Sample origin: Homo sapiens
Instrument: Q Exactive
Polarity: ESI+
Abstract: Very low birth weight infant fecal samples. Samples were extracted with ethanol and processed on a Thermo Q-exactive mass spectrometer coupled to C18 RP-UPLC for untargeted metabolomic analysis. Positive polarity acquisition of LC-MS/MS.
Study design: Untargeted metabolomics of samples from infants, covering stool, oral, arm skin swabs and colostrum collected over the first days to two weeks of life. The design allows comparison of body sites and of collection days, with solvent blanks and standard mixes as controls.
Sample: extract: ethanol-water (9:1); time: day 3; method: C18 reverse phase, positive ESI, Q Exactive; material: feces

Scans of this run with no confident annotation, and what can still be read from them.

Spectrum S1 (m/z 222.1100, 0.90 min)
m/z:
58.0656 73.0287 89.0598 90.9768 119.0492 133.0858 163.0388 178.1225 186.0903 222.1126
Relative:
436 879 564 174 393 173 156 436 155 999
Ion C12H16NO3+, likely [M+H]+ of C12H15NO3; structure open.
Peak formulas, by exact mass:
- 58.0656 = C3H8N+
- 73.0287 = C3H5O2+
- 119.0492 = C8H7O+
- 163.0388 = C9H7O3+
- 178.1225 = C11H16NO+
- 186.0903 = C12H12NO+
- 222.1126 = precursor

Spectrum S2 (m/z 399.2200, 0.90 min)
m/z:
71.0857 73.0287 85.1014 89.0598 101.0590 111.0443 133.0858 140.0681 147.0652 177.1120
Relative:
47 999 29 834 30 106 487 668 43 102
Ion C17H35O10+, likely [M+H]+ of C17H34O10; structure open. A better scan would help confirm this.
Ranked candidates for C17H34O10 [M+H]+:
- O=COCCOCCOCCOCCOCCOCCOCCOCCO (in silico) (0.12)
- O=C(O)CCOCCOCCOCCOCCOCCOCCOCCO (0.11)
- other (0.77)
Peak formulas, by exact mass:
- 71.0857 = C5H11+
- 73.0287 = C3H5O2+
- 89.0598 = C4H9O2+
- 111.0443 = C6H7O2+
- 133.0858 = C6H13O3+
- 147.0652 = C6H11O4+
- 177.1120 = C8H17O4+

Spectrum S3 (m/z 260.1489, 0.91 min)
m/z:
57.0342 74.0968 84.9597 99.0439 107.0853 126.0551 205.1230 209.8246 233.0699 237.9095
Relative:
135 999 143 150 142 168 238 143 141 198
Best ion formula, uncertain: C12H22NO5+.
Ranked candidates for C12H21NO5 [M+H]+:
- CC1(C)OC2COC3(CN)OC(C)(C)OC3C2O1 (0.21)
- other (0.79)
Peak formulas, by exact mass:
- 57.0342 = C3H5O+
- 74.0968 = C4H12N+
- 99.0439 = C5H7O2+
- 107.0853 = C8H11+
- 126.0551 = C6H8NO2+

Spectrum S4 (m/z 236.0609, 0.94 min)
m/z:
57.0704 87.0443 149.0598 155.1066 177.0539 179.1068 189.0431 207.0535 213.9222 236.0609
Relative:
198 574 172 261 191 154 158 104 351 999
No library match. Formula: undetermined. Fragments with one fitting formula: 87.0443 C4H7O2+, 57.0704 C4H9+.

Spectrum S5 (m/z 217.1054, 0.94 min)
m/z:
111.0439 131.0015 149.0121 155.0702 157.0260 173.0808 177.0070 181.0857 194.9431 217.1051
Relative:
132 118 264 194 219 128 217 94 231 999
Best ion formula, uncertain: C9H14N4NaO+. A better scan would help confirm this.

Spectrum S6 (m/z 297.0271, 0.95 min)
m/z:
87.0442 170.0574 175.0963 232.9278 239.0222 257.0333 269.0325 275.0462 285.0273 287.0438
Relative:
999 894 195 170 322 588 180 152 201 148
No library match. Tentative formulas, best first: C9H13O9S+ (81% of fragment height). Losses from the precursor: CO to 269.0325. Fragments with one fitting formula: 87.0442 C4H7O2+.

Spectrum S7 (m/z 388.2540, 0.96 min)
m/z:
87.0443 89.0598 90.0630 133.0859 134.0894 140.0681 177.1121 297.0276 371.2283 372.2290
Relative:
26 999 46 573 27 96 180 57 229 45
Likely Octaethylene glycol, OCCOCCOCCOCCOCCOCCOCCOCCO (C16H34O9, [M+NH4]+). Class: Organooxygen compounds.
Ranked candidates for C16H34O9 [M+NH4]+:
- Octaethylene glycol, OCCOCCOCCOCCOCCOCCOCCOCCO (0.89)
- other (0.11)
Peak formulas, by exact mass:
- 89.0598 = C4H9O2+ (*CCOCCO)
- 133.0859 = C6H13O3+ (*CCOCCOCCO)
- 177.1121 = C8H17O4+ (*CCOCCOCCOCCO)
- 371.2283 = C16H35O9+

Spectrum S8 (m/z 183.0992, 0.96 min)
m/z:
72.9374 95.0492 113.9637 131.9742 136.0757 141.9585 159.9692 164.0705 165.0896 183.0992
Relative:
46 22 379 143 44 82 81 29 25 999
Best ion formula, uncertain: C6H11N6O+. A better scan would help confirm this.

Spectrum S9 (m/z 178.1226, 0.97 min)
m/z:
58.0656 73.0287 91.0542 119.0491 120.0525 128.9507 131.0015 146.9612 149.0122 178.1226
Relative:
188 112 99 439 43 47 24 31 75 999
Ion C11H16NO+, likely [M]+ of C11H16NO; structure open.
Ranked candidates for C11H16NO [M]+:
- trimethyl(phenacyl)azanium, C[N+](C)(C)CC(=O)c1ccccc1 (0.52)
- other (0.48)
Peak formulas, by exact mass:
- 58.0656 = C3H8N+
- 91.0542 = C7H7+
- 119.0491 = C8H7O+
- 178.1226 = precursor

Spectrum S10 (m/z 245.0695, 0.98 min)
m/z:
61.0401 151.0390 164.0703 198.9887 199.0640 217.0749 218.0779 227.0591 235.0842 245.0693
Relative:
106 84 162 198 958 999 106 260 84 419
Likely metal adduct ion.

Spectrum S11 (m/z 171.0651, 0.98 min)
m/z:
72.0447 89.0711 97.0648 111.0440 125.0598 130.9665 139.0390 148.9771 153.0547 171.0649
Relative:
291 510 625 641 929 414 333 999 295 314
Ion C8H11O4+, likely [M+H]+ of C8H10O4; structure open.
Peak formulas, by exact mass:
- 97.0648 = C6H9O+
- 111.0440 = C6H7O2+
- 125.0598 = C7H9O2+
- 139.0390 = C7H7O3+
- 153.0547 = C8H9O3+
- 171.0649 = precursor

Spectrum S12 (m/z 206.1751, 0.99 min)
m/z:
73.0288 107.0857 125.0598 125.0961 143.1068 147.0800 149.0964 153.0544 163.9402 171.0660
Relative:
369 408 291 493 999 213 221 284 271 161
Best ion formula, uncertain: C10H24NO3+.
Peak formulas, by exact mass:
- 73.0288 = C3H5O2+
- 107.0857 = C8H11+
- 125.0961 = C8H13O+
- 143.1068 = C8H15O2+

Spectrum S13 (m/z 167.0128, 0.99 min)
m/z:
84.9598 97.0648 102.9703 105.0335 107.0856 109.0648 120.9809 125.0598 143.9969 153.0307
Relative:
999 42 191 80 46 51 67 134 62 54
Likely inorganic or metal-containing ion.

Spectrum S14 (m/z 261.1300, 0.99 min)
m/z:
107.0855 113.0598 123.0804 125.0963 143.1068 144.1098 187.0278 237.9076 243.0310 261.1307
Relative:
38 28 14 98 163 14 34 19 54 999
[M+Na]+ of C10H22O6; best candidate, uncertain: pentaethylene glycol, OCCOCCOCCOCCOCCO. This ion alone may not settle the call.
Peak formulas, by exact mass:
- 107.0855 = C8H11+
- 113.0598 = C6H9O2+
- 123.0804 = C8H11O+
- 125.0963 = C8H13O+
- 143.1068 = C8H15O2+
- 261.1307 = precursor

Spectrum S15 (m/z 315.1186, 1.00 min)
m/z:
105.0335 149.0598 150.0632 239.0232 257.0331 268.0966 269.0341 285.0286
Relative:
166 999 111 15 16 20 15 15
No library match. Tentative formulas, best first: C13H19N2O7+ (73% of fragment height).

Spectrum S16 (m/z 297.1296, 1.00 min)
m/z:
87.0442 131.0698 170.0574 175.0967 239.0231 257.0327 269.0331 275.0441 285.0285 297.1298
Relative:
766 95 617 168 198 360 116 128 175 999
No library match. Formula: undetermined. Fragments with one fitting formula: 87.0442 C4H7O2+.

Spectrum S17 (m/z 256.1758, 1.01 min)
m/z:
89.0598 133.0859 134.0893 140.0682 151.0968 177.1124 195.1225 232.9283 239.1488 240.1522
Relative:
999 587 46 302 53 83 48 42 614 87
Likely pentaethylene glycol, OCCOCCOCCOCCOCCO (C10H22O6, [M+NH4]+). Class: Organooxygen compounds.
Ranked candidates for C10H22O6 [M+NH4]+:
- pentaethylene glycol, OCCOCCOCCOCCOCCO (0.89)
- other (0.11)
Peak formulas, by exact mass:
- 89.0598 = C4H9O2+ (*CCOCCO)
- 133.0859 = C6H13O3+ (*CCOCCOCCO)
- 151.0968 = C6H15O4+ (*OCCOCCOCCO)
- 177.1124 = C8H17O4+ (*CCOCCOCCOCCO)
- 195.1225 = C8H19O5+ (*OCCOCCOCCOCCO)
- 239.1488 = C10H23O6+

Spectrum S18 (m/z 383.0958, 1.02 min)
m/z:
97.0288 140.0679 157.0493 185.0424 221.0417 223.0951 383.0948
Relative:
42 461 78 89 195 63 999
Ion C15H20NaO10+, likely [M+Na]+ of C15H20O10; structure open.

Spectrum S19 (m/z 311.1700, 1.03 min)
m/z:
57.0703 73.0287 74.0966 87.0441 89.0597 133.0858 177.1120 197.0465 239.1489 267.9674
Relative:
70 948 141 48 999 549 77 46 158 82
[M+H]+ of C13H26O8; a weak lead is O=COCCOCCOCCOCCOCCOCCO or something close to it. Class: Carboxylic acids and derivatives.
Ranked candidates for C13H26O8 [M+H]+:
- O=COCCOCCOCCOCCOCCOCCO (0.41)
- O=C(O)CCOCCOCCOCCOCCOCCO (0.03)
- other (0.56)
Peak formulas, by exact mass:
- 57.0703 = C4H9+
- 73.0287 = C3H5O2+
- 87.0441 = C4H7O2+
- 89.0597 = C4H9O2+
- 133.0858 = C6H13O3+
- 177.1120 = C8H17O4+
- 239.1489 = C10H23O6+

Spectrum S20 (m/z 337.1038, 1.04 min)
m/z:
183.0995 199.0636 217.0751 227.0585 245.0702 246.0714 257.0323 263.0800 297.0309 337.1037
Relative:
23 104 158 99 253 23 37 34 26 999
Best ion formula, uncertain: C18H18NaO5+. A better scan would help confirm this.

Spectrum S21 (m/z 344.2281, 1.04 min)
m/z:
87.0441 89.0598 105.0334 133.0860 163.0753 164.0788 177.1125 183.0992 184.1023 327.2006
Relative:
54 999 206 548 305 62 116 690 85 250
Likely heptaethylene glycol, OCCOCCOCCOCCOCCOCCOCCO (C14H30O8, [M+NH4]+). Class: Organooxygen compounds.
Ranked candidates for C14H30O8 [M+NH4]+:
- heptaethylene glycol, OCCOCCOCCOCCOCCOCCOCCO (0.85)
- other (0.15)
Peak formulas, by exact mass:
- 87.0441 = C4H7O2+
- 89.0598 = C4H9O2+ (*CCOCCO)
- 105.0334 = C7H5O+
- 133.0860 = C6H13O3+ (*CCOCCOCCO)
- 163.0753 = C10H11O2+
- 177.1125 = C8H17O4+ (*CCOCCOCCOCCO)
- 327.2006 = C14H31O8+

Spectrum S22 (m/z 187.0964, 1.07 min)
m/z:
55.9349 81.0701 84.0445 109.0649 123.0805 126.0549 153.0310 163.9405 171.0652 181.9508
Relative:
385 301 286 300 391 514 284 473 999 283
The ion is C9H15O4+. A better scan would help confirm this. Some main peaks are unassigned, so the spectrum may be mixed.

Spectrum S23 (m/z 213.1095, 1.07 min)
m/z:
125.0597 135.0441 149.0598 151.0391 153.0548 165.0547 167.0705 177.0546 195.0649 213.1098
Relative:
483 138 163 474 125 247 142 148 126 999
Best ion formula, uncertain: C9H18NaO4+. The call may need more than this one scan.

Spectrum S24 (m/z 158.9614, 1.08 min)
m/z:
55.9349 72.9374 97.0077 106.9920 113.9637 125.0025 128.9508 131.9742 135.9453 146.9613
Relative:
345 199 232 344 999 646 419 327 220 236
Likely inorganic or metal-containing ion.

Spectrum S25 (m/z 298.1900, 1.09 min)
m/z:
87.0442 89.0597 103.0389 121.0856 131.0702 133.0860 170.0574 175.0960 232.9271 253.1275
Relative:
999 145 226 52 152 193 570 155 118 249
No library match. Formula: undetermined. Fragments with one fitting formula: 121.0856 C5H13O3+, 89.0597 C4H9O2+, 87.0442 C4H7O2+.

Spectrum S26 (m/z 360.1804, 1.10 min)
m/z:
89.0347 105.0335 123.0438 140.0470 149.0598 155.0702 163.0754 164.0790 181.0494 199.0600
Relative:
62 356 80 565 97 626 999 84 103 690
Best ion formula, uncertain: C20H26NO5+.
Ranked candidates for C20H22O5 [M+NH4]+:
- Di(propylene glycol) dibenzoate, CC(COCC(C)OC(=O)c1ccccc1)OC(=O)c1ccccc1 (0.32)
- 2-(2-benzoyloxypropoxy)propyl benzoate, CC(COC(=O)c1ccccc1)OCC(C)OC(=O)c1ccccc1 (0.10)
- 3-(3-benzoyloxypropoxy)propyl benzoate, O=C(OCCCOCCCOC(=O)c1ccccc1)c1ccccc1 (0.09)
- 2-(1-benzoyloxypropan-2-yloxy)propyl benzoate, CC(COC(=O)c1ccccc1)OC(C)COC(=O)c1ccccc1 (0.04)
- other (0.45)
Peak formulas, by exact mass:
- 105.0335 = C7H5O+
- 123.0438 = C7H7O2+
- 140.0470 = C7H8O3+•
- 149.0598 = C9H9O2+
- 155.0702 = C8H11O3+
- 163.0754 = C10H11O2+
- 181.0494 = C9H9O4+
- 199.0600 = C9H11O5+

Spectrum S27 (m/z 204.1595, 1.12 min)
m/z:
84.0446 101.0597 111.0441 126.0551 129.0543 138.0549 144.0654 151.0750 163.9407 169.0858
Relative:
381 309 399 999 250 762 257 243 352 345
The ion is C10H22NO3+. A better scan would help confirm this. Some main peaks are unassigned, so the spectrum may be mixed.

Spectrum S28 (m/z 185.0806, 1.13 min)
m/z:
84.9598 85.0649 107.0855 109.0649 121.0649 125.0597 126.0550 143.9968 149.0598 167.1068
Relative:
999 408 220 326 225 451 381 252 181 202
Ion C9H13O4+, likely [M+H]+ of C9H12O4; structure open.

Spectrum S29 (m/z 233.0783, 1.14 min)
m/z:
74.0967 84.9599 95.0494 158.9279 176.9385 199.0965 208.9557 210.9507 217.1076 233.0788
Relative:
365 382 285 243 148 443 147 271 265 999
Best ion formula, uncertain: C11H14NaO4+. A better scan would help confirm this.

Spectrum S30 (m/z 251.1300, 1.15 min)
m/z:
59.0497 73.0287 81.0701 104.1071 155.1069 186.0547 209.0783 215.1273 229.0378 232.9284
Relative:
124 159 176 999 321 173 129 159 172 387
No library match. Formula: undetermined. Fragments with one fitting formula: 81.0701 C6H9+, 73.0287 C3H5O2+, 59.0497 C3H7O+.

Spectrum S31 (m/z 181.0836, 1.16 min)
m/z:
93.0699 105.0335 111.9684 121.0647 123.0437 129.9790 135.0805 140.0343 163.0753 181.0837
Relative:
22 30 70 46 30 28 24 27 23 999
Best ion formula, uncertain: C8H14NaO3+. A better scan would help confirm this.

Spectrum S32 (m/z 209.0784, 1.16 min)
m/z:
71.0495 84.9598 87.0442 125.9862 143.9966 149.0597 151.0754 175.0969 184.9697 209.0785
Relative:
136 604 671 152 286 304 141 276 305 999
The ion is C9H14NaO4+. This ion alone may not settle the call.

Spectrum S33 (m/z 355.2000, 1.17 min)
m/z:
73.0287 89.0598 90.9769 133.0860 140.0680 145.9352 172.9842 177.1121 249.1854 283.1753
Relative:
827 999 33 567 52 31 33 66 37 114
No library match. Formula: undetermined. Fragments with one fitting formula: 89.0598 C4H9O2+, 73.0287 C3H5O2+. Often a marker: 89.0598 (polyethylene glycol unit); isomers are possible.

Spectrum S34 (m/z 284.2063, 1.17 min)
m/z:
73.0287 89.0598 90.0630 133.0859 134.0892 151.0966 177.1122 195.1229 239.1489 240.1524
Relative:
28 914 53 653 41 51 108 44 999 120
[M+NH4]+ of C12H26O6; best candidate, uncertain: 3,6,9,12,15-Pentaoxaheptadecan-1-ol, CCOCCOCCOCCOCCOCCO. Class: Organooxygen compounds.
Ranked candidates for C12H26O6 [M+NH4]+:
- 3,6,9,12,15-Pentaoxaheptadecan-1-ol, CCOCCOCCOCCOCCOCCO (0.55)
- other (0.45)
Peak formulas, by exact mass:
- 89.0598 = C4H9O2+
- 133.0859 = C6H13O3+
- 151.0966 = C6H15O4+
- 195.1229 = C8H19O5+
- 239.1489 = C10H23O6+
